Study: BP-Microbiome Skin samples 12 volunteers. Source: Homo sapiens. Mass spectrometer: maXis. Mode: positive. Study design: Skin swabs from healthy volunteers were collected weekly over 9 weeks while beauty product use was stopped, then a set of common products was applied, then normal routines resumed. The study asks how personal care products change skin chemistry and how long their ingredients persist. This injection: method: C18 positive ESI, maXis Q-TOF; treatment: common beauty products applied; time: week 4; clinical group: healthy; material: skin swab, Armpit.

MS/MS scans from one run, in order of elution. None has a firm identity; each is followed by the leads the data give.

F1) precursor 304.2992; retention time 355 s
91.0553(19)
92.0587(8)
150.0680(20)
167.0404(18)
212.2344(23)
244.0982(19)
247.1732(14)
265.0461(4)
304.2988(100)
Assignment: Best ion formula, uncertain: C21H38N+.

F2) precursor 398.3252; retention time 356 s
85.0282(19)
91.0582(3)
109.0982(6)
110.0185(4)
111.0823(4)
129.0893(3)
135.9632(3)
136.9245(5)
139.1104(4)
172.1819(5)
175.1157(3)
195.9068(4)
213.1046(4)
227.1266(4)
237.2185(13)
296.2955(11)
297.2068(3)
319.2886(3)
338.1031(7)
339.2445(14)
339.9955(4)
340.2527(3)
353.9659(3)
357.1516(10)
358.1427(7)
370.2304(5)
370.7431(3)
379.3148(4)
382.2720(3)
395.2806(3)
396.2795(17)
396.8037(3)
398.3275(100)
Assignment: Best ion formula, uncertain: C23H44NO4+. A better scan would help confirm this.

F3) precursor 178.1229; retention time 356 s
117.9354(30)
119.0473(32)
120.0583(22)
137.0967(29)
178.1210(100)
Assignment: Composition C11H16NO+; not identified further. A better scan would help confirm this.

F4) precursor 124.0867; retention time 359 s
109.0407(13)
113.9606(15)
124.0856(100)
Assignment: Composition C6H10N3+; not identified further. A better scan would help confirm this.

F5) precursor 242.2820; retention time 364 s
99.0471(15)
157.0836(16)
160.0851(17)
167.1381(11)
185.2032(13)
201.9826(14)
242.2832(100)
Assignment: Best ion formula, uncertain: C16H36N+. A better scan would help confirm this.

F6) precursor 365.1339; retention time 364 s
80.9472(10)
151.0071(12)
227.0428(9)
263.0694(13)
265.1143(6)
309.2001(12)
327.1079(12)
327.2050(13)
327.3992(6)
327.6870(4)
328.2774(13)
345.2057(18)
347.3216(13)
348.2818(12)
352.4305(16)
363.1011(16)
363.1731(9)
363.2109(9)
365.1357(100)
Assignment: Best ion formula, uncertain: C20H22NaO5+. Another ion of the same compound would help confirm this. Some main peaks are unassigned, so the spectrum may be mixed.

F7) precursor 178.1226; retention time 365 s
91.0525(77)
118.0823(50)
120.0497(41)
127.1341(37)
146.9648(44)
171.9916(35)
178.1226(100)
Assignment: Best ion formula, uncertain: C11H16NO+.

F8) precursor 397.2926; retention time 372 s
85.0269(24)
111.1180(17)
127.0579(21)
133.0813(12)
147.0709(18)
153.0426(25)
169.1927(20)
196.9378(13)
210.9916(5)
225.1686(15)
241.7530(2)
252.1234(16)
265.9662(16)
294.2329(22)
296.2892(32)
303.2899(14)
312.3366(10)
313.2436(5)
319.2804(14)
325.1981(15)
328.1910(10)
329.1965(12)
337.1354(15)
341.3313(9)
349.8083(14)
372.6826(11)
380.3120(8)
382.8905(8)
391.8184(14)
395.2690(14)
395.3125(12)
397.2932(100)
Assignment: Best ion formula, uncertain: C21H42NaO5+. Another ion of the same compound would help confirm this.

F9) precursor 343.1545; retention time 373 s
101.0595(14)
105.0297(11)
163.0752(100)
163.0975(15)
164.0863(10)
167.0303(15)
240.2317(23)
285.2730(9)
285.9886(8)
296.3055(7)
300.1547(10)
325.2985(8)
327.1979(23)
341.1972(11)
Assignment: [M+H]+ of C20H22O5, probably Di(propylene glycol) dibenzoate, CC(COCC(C)OC(=O)c1ccccc1)OC(=O)c1ccccc1.
Peak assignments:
  m/z 101.0595 C5H9O2+
  m/z 163.0752 C10H11O2+ (*CC(C)OC(=O)c1ccccc1)
  m/z 163.0975 C7H15O4+
Ranked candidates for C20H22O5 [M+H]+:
  0.83 Di(propylene glycol) dibenzoate, CC(COCC(C)OC(=O)c1ccccc1)OC(=O)c1ccccc1
  0.17 not listed

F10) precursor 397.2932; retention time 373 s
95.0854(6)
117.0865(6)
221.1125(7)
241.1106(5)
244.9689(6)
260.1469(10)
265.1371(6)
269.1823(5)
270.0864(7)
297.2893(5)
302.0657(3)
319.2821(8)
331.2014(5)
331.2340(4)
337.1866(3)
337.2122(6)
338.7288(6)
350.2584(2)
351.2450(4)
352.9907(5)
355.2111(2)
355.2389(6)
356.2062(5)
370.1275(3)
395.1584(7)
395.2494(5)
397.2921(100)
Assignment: Best ion formula, uncertain: C21H42NaO5+. Another ion of the same compound would help confirm this.

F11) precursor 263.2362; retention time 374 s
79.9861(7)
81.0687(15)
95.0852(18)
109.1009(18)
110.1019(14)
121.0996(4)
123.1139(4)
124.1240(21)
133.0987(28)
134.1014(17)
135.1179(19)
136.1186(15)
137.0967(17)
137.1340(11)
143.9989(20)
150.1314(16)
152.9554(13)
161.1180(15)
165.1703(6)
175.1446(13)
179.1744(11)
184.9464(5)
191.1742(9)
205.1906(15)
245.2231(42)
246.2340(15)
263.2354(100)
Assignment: Composition C18H31O+; not identified further.

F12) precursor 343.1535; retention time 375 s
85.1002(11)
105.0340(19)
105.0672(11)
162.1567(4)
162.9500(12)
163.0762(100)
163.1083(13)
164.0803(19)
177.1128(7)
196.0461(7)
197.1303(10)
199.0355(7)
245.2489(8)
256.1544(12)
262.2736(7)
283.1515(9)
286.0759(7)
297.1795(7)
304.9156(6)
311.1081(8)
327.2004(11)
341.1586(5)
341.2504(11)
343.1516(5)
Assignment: Tentatively Di(propylene glycol) dibenzoate, CC(COCC(C)OC(=O)c1ccccc1)OC(=O)c1ccccc1 (C20H22O5, [M+H]+).
Peak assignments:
  m/z 85.1002 C6H13+
  m/z 105.0340 C7H5O+
  m/z 163.0762 C10H11O2+
  m/z 343.1516 precursor
Ranked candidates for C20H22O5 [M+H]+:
  0.70 Di(propylene glycol) dibenzoate, CC(COCC(C)OC(=O)c1ccccc1)OC(=O)c1ccccc1
  0.07 2-(2-benzoyloxypropoxy)propyl benzoate, CC(COC(=O)c1ccccc1)OCC(C)OC(=O)c1ccccc1
  0.05 3-(3-benzoyloxypropoxy)propyl benzoate, O=C(OCCCOCCCOC(=O)c1ccccc1)c1ccccc1
  0.18 not listed

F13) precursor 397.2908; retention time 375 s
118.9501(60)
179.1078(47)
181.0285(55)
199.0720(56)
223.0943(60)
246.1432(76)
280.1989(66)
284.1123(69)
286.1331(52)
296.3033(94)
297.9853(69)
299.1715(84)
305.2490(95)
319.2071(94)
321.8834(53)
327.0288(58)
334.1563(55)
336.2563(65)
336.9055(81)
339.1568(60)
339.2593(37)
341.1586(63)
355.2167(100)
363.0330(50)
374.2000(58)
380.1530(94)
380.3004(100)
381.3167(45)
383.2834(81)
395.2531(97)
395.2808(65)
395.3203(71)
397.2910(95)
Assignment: Best ion formula, uncertain: C21H42NaO5+. Another ion of the same compound would help confirm this. Some main peaks are unassigned, so the spectrum may be mixed.

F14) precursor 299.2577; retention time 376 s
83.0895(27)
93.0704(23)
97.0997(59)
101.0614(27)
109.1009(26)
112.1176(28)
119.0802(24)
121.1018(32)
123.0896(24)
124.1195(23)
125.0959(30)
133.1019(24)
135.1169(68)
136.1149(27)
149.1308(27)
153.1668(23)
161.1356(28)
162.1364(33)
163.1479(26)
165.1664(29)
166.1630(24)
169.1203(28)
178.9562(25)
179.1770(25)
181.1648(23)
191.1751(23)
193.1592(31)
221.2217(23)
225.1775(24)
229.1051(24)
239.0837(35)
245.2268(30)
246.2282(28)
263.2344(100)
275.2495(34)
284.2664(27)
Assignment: Best ion formula, uncertain: C18H35O3+. Some main peaks are unassigned, so the spectrum may be mixed.

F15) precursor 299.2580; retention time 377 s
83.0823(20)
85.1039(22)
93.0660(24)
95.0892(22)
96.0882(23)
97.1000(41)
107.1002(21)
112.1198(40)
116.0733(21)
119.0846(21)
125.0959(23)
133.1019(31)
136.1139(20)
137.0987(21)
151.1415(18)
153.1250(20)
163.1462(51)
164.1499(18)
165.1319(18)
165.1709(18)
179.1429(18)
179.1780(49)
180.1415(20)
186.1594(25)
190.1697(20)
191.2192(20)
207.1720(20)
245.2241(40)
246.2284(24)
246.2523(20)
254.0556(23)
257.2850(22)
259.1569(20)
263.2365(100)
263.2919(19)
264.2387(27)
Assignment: Best ion formula, uncertain: C18H35O3+. Some main peaks are unassigned, so the spectrum may be mixed.

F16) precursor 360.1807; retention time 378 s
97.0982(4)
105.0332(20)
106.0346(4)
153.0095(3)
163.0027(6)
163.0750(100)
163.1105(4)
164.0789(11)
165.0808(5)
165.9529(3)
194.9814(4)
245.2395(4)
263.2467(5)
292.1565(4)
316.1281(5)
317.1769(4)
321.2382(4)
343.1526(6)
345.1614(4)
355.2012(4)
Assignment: Tentatively Di(propylene glycol) dibenzoate, CC(COCC(C)OC(=O)c1ccccc1)OC(=O)c1ccccc1 (C20H22O5, [M+NH4]+). Class: Benzene and substituted derivatives.
Peak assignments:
  m/z 105.0332 C7H5O+
  m/z 163.0750 C10H11O2+
  m/z 163.1105 C11H15O+
  m/z 292.1565 C16H22NO4+
  m/z 343.1526 C20H23O5+
Ranked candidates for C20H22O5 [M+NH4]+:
  0.59 Di(propylene glycol) dibenzoate, CC(COCC(C)OC(=O)c1ccccc1)OC(=O)c1ccccc1
  0.14 2-(2-benzoyloxypropoxy)propyl benzoate, CC(COC(=O)c1ccccc1)OCC(C)OC(=O)c1ccccc1
  0.06 2-(1-benzoyloxypropan-2-yloxy)propyl benzoate, CC(COC(=O)c1ccccc1)OC(C)COC(=O)c1ccccc1
  0.04 3-(3-benzoyloxypropoxy)propyl benzoate, O=C(OCCCOCCCOC(=O)c1ccccc1)c1ccccc1
  0.17 not listed
